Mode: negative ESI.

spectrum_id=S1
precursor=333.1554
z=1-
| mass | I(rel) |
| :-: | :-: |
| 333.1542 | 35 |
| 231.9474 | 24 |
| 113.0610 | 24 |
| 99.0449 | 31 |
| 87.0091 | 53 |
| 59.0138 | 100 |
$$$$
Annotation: Best ion formula, uncertain: C15H25O8-. (p = 0.87). It comes off at 3.5 min. Energy setting: 30.
Peak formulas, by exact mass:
333.1542 = precursor
113.0610 = C6H9O2-
99.0449 = C5H7O2-
87.0091 = C3H3O3-
59.0138 = C2H3O2-

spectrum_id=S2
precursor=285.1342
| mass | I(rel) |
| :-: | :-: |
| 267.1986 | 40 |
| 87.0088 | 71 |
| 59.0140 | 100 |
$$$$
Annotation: Best ion formula, uncertain: C14H21O6-. (p = 0.57) The spectrum may be mixed. It comes off at 3.5 min. Energy setting: 30.
Peak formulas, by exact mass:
87.0088 = C3H3O3-
59.0140 = C2H3O2-

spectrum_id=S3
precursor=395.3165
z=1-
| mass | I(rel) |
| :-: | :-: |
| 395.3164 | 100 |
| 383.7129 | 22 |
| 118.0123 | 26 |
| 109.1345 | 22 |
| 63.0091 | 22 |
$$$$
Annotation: Best ion formula, uncertain: C24H43O4-. A better scan would help confirm this. The spectrum may be mixed. It comes off at 3.5 min. Energy setting: 30.

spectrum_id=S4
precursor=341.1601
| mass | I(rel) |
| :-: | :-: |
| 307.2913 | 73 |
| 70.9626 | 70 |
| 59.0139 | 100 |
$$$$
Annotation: Best ion formula, uncertain: C17H25O7-. The spectrum may be mixed. It comes off at 3.5 min. Energy setting: 30.

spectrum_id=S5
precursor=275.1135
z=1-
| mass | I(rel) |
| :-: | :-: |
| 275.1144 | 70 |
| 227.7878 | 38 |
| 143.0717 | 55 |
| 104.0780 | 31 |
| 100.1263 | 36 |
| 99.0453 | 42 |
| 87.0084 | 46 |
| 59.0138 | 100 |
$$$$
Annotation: Best ion formula, uncertain: C12H19O7-. A better scan would help confirm this. (p = 0.89) The spectrum may be mixed. It comes off at 3.5 min. Energy setting: 30.
Peak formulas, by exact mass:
275.1144 = precursor
143.0717 = C7H11O3-
99.0453 = C5H7O2-
87.0084 = C3H3O3-
59.0138 = C2H3O2-

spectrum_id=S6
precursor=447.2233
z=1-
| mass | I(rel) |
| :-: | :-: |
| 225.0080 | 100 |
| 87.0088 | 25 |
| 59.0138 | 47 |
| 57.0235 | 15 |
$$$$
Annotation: Best ion formula, uncertain: C21H35O10-. A better scan would help confirm this. Much of the strong signal is not assigned to this ion. The spectrum may be mixed. It comes off at 3.5 min. Energy setting: 30.

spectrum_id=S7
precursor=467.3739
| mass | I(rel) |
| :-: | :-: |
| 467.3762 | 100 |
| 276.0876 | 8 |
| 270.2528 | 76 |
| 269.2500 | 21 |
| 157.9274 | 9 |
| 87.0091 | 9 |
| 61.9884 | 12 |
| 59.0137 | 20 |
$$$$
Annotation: Unassigned. The spectrum may be mixed. It comes off at 3.5 min. Energy setting: 30.

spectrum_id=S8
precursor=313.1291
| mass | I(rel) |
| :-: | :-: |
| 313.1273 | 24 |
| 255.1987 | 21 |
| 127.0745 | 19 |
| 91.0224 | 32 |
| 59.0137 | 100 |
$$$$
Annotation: The ion is C15H21O7-. A better scan would help confirm this. (p = 0.94) The spectrum may be mixed. It comes off at 3.5 min. Energy setting: 30.
Peak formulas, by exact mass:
313.1273 = precursor
59.0137 = C2H3O2-

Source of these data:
Organism or sample type: Caenorhabditis elegans
Mass spectrometer: Thermo Orbitrap ID-X Tribrid
Medium: NGM plates with OP50, 51 mM NaCl
Time: day 1 adult
Genotype: osm-8(dr170) mutant
Material: whole worms (day 1 adults)
Method: negative mode lipidomics, C18
Sample metadata: sample source: C.Elegans tissue
Study: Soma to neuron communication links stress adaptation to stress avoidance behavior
